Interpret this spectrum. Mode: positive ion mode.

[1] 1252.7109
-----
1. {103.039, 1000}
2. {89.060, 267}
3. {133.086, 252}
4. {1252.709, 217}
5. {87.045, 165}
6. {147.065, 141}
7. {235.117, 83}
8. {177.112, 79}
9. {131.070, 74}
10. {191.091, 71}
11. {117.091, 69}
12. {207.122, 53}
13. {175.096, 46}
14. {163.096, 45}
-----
Fragments with one fitting formula: 103.039 C4H7O3+, 89.060 C4H9O2+, 87.045 C4H7O2+. Commonly read as 89.060 (polyethylene glycol unit), though other structures fit. No formula scored well. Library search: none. RT 4.1 min.

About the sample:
Organism: Homo sapiens
Instrument: Q Exactive
Material: feces
Method: Q Exactive
Data set: AMG SeedGrant
Repository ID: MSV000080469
